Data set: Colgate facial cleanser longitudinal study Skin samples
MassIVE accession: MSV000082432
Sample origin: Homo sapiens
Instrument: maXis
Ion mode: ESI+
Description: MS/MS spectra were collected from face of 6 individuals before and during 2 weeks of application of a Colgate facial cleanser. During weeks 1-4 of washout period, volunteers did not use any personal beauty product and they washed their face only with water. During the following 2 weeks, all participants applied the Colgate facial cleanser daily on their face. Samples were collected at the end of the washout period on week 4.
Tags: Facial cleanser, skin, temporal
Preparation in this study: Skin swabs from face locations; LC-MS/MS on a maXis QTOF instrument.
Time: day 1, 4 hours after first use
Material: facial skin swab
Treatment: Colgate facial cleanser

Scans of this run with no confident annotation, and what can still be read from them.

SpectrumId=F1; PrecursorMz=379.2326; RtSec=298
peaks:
{"mz": 103.039, "int": 89} = C4H7O3+
{"mz": 124.032, "int": 86}
{"mz": 145.096, "int": 113}
{"mz": 159.112, "int": 83}
{"mz": 171.137, "int": 1000} = C10H19O2+
{"mz": 172.137, "int": 60}
{"mz": 175.153, "int": 89}
{"mz": 190.047, "int": 83}
{"mz": 195.120, "int": 92}
{"mz": 205.124, "int": 91}
{"mz": 207.144, "int": 97}
{"mz": 209.131, "int": 96}
{"mz": 227.120, "int": 58}
{"mz": 276.195, "int": 79}
{"mz": 303.205, "int": 130}
{"mz": 321.176, "int": 79}
{"mz": 324.234, "int": 104}
{"mz": 338.136, "int": 62}
{"mz": 343.232, "int": 70}
{"mz": 343.253, "int": 49}
{"mz": 359.253, "int": 41}
{"mz": 363.313, "int": 113}
//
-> Ion formula probably C18H35O8+. Another ion of the same compound would help confirm this. Confidence 0.78.

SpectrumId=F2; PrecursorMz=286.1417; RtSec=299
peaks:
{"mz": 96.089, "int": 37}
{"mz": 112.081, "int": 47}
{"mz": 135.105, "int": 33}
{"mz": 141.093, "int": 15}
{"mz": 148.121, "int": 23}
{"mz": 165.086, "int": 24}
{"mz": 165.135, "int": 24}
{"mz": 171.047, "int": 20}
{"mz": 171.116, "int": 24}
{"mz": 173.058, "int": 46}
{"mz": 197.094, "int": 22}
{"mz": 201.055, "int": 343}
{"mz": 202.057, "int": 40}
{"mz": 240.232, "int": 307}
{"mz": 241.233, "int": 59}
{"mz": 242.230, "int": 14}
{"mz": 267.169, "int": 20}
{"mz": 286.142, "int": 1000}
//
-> The ion is C17H20NO3+.

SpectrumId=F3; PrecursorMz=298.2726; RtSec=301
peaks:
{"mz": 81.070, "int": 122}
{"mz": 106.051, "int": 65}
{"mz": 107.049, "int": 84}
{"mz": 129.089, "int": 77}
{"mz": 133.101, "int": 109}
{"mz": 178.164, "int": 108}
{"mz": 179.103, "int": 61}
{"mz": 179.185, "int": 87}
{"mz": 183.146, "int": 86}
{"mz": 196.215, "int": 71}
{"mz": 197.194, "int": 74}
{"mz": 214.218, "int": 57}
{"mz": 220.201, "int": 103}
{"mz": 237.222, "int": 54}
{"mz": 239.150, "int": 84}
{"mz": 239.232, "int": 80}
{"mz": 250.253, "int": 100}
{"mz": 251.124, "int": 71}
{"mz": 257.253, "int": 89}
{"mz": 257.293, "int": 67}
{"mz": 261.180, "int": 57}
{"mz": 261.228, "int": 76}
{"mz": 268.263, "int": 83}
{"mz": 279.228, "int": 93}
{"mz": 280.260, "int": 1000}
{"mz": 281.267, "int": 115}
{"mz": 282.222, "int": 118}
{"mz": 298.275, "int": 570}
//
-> Ion C18H36NO2+, likely [M+H]+ of C18H35NO2; structure open.

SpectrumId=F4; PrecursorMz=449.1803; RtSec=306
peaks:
{"mz": 96.087, "int": 47}
{"mz": 105.071, "int": 49}
{"mz": 149.025, "int": 42}
{"mz": 163.142, "int": 42}
{"mz": 171.136, "int": 91}
{"mz": 181.059, "int": 76}
{"mz": 197.158, "int": 60}
{"mz": 211.061, "int": 97} = C10H11O5+
{"mz": 222.121, "int": 49}
{"mz": 225.149, "int": 51} = C13H21O3+
{"mz": 255.181, "int": 46}
{"mz": 269.210, "int": 133}
{"mz": 270.216, "int": 49}
{"mz": 296.156, "int": 48}
{"mz": 308.127, "int": 41}
{"mz": 351.213, "int": 1000} = C18H32NaO5+
{"mz": 352.215, "int": 93}
{"mz": 371.159, "int": 41}
{"mz": 413.266, "int": 58}
{"mz": 430.279, "int": 47}
{"mz": 449.178, "int": 644} = C18H34NaO9S+ (precursor)
//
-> Ion C18H34NaO9S+, likely [M+Na]+ of C18H34O9S; structure open. Class: Fatty Acyls. Another ion of the same compound would help confirm this. Confidence 0.90.

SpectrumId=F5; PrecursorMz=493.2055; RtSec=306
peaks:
{"mz": 85.063, "int": 45} = C5H9O+
{"mz": 96.049, "int": 64}
{"mz": 121.099, "int": 44}
{"mz": 135.074, "int": 43}
{"mz": 139.065, "int": 46}
{"mz": 139.081, "int": 64}
{"mz": 151.111, "int": 54} = C10H15O+
{"mz": 165.083, "int": 78}
{"mz": 178.091, "int": 43}
{"mz": 195.120, "int": 54} = C12H19S+
{"mz": 227.006, "int": 49}
{"mz": 235.132, "int": 56}
{"mz": 275.164, "int": 43} = C17H23O3+
{"mz": 276.124, "int": 41}
{"mz": 313.235, "int": 689}
{"mz": 314.240, "int": 101}
{"mz": 331.149, "int": 52}
{"mz": 354.282, "int": 43}
{"mz": 373.263, "int": 40}
{"mz": 395.240, "int": 913} = C20H36NaO6+
{"mz": 396.239, "int": 296}
{"mz": 397.246, "int": 76}
{"mz": 413.261, "int": 79}
{"mz": 430.131, "int": 40}
{"mz": 459.320, "int": 43}
{"mz": 493.206, "int": 1000} = C20H38NaO10S+ (precursor)
//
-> Ion C20H38NaO10S+, likely [M+Na]+ of C20H38O10S; structure open. A better scan would help confirm this. Confidence 0.91.

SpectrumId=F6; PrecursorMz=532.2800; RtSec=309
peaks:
{"mz": 85.103, "int": 232}
{"mz": 87.045, "int": 223} = C4H7O2+
{"mz": 121.067, "int": 259} = C5H13OS+
{"mz": 137.060, "int": 196} = C8H9O2+
{"mz": 145.053, "int": 268}
{"mz": 145.101, "int": 202} = C11H13+
{"mz": 164.091, "int": 226} = C6H14NO4+
{"mz": 165.093, "int": 196} = C7H17O2S+
{"mz": 167.069, "int": 202} = C9H11O3+
{"mz": 169.160, "int": 274} = C11H21O+
{"mz": 173.124, "int": 407}
{"mz": 183.137, "int": 199} = C11H19O2+
{"mz": 195.139, "int": 235} = C12H19O2+
{"mz": 205.087, "int": 211} = C9H17O3S+
{"mz": 224.058, "int": 199} = C7H14NO5S+
{"mz": 225.003, "int": 247} = C9H5O7+
{"mz": 233.068, "int": 199}
{"mz": 233.151, "int": 361}
{"mz": 239.128, "int": 217} = C13H19O4+
{"mz": 277.121, "int": 196} = C19H17O2+
{"mz": 336.301, "int": 202}
{"mz": 357.078, "int": 247}
{"mz": 375.105, "int": 389}
{"mz": 411.225, "int": 220}
{"mz": 473.234, "int": 639}
{"mz": 474.233, "int": 265} = C19H40NO10S+
{"mz": 515.248, "int": 1000} = C22H43O11S+
{"mz": 516.260, "int": 319}
//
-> Ion formula probably C22H46NO11S+. Another ion of the same compound would help confirm this. Confidence 0.67.

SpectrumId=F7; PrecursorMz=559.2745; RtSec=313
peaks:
{"mz": 89.056, "int": 107}
{"mz": 95.046, "int": 112}
{"mz": 133.085, "int": 291} = C6H13O3+
{"mz": 143.035, "int": 668} = C6H7O4+
{"mz": 145.051, "int": 280} = C6H9O4+
{"mz": 177.114, "int": 168}
{"mz": 178.118, "int": 116}
{"mz": 185.191, "int": 127} = C12H25O+
{"mz": 195.122, "int": 525} = C8H19O5+
{"mz": 206.994, "int": 206} = C6H7O6S+
{"mz": 225.009, "int": 1000}
{"mz": 226.010, "int": 117}
{"mz": 229.216, "int": 598} = C14H29O2+
{"mz": 239.146, "int": 510} = C14H23OS+
{"mz": 251.016, "int": 107}
{"mz": 269.034, "int": 218}
{"mz": 273.244, "int": 193}
{"mz": 313.062, "int": 229}
{"mz": 335.278, "int": 524}
{"mz": 339.085, "int": 133}
{"mz": 357.081, "int": 154}
{"mz": 379.307, "int": 557} = C20H43O6+
{"mz": 381.297, "int": 144} = C23H41O4+
{"mz": 383.097, "int": 103}
{"mz": 401.126, "int": 299}
{"mz": 419.114, "int": 445}
{"mz": 541.270, "int": 121} = C24H45O11S+
{"mz": 559.278, "int": 284} = C24H47O12S+ (precursor)
//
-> Ion C24H47O12S+, likely [M+H]+ of C24H46O12S; structure open. A better scan would help confirm this. Confidence 0.87.
Candidates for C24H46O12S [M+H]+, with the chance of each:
  CCCCCCCCCCOCCOCCOCCOCCOCCOC(=O)CC(C(=O)O)S(=O)(=O)O (in silico), p=8%
  CCCCCCCCCCOCCOCCOCCOCCOCCOC(=O)C(CC(=O)O)S(=O)(=O)O (in silico), p=4%
  other, p=88%

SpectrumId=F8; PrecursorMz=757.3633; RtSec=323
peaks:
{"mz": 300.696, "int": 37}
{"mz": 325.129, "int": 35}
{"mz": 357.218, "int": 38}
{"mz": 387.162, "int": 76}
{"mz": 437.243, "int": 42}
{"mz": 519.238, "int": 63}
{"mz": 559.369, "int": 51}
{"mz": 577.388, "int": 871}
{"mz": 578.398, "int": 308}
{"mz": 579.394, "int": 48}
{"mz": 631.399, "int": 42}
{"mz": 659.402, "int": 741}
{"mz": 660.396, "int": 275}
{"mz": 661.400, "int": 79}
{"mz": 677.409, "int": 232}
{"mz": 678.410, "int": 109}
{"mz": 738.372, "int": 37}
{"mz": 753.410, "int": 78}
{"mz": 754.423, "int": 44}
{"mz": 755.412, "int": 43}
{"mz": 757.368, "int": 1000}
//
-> Precursor loses SO3 to 677.409. Tentative formulas, best first: C44H57N2O5S2+ (84% of fragment height).

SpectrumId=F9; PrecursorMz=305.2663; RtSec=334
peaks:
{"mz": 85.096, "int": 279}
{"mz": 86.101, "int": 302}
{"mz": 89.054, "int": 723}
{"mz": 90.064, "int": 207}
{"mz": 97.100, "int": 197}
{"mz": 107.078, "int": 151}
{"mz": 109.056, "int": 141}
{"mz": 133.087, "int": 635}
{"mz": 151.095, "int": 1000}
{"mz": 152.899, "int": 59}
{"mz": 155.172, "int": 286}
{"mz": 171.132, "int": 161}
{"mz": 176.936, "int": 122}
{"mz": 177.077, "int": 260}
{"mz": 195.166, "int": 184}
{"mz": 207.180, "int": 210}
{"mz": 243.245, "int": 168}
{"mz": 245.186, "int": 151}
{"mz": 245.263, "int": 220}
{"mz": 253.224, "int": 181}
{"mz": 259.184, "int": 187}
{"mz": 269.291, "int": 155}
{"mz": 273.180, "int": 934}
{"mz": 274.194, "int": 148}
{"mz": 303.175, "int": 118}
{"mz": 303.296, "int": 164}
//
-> The ion is C17H37O4+. A better scan would help confirm this.

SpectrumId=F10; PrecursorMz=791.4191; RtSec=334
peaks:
{"mz": 243.229, "int": 51}
{"mz": 280.174, "int": 44}
{"mz": 327.248, "int": 1000} = C17H36NaO4+
{"mz": 328.265, "int": 248}
{"mz": 329.240, "int": 78}
{"mz": 343.170, "int": 42}
{"mz": 407.196, "int": 529}
{"mz": 408.202, "int": 122}
{"mz": 408.235, "int": 153}
{"mz": 409.177, "int": 73}
{"mz": 430.173, "int": 49}
{"mz": 788.393, "int": 42}
//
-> Ion C34H72NaO14S2+, likely [2M+Na]+ of C17H36O7S; structure open. Another ion of the same compound would help confirm this. Confidence 0.75.

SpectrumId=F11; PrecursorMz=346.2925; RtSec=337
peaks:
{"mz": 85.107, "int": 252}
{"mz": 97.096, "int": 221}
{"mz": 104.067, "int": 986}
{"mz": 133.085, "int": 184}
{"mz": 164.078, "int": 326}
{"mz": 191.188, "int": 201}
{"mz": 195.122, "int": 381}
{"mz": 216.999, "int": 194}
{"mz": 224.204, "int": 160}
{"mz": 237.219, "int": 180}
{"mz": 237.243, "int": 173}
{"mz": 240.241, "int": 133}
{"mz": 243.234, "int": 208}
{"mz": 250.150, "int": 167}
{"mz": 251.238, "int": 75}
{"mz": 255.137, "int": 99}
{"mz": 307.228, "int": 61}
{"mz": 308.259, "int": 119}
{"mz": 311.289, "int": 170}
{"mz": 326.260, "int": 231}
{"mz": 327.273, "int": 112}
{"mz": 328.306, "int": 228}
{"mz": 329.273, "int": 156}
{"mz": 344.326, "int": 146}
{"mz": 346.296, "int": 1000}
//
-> Ion formula probably C19H40NO4+. A better scan would help confirm this. Much of the strong signal is not assigned to this ion.

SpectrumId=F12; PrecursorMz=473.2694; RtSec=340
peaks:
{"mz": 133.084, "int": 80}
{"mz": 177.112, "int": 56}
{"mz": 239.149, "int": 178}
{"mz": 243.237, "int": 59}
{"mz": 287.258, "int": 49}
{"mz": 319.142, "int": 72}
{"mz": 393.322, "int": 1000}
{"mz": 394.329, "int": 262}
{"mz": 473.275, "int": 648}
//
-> Ion formula probably C20H37N6O7+. The call may need more than this one scan. Much of the strong signal is not assigned to this ion.

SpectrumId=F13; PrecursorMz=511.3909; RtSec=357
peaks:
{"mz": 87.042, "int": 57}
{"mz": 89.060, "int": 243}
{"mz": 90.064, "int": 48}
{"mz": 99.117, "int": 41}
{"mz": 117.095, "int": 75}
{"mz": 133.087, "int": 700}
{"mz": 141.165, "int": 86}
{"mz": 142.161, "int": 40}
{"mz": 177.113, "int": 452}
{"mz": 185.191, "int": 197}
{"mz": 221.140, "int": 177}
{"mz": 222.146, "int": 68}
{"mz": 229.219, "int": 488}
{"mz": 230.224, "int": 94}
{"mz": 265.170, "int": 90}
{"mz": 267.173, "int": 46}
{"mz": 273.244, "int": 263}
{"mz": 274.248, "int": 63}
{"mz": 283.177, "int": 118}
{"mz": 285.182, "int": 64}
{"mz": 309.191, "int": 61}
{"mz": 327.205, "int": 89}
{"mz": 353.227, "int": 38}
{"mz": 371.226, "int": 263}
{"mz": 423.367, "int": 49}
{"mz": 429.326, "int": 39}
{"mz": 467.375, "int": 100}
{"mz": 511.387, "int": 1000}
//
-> By mass alone: 99.117 C7H15+, 89.060 C4H9O2+. Commonly read as 89.060 (polyethylene glycol unit), though other structures fit.

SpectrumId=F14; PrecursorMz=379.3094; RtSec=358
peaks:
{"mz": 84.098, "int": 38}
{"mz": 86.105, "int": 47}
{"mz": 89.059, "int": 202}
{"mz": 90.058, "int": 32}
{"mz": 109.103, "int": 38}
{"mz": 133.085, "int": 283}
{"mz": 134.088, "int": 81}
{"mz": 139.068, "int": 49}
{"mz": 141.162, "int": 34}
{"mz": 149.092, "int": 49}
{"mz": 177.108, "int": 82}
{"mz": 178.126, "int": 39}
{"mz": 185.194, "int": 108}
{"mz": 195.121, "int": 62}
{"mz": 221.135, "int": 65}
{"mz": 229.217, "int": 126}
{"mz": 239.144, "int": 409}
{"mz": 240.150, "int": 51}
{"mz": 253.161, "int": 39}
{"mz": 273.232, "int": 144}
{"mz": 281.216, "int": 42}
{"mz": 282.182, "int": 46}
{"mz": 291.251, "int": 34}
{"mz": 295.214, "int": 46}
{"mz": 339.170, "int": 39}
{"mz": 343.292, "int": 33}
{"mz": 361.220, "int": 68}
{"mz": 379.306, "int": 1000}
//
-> By mass alone: 141.162 C10H21+, 89.059 C4H9O2+. Commonly read as 89.059 (polyethylene glycol unit), though other structures fit.

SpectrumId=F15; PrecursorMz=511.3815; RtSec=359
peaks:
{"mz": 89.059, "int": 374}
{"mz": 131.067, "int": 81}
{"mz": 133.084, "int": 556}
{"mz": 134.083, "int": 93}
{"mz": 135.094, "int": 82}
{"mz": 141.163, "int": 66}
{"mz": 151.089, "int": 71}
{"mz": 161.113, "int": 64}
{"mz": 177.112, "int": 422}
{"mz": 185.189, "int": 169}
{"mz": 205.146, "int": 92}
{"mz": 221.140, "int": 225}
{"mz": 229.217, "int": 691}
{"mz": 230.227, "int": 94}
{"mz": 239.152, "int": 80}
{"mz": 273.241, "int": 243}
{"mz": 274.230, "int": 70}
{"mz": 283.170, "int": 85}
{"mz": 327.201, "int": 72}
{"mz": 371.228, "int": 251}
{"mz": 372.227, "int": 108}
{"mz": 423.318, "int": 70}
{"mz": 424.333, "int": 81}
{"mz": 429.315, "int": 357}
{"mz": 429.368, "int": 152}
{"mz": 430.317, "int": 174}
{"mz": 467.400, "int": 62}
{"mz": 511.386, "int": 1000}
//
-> Ion formula probably C26H55O9+.
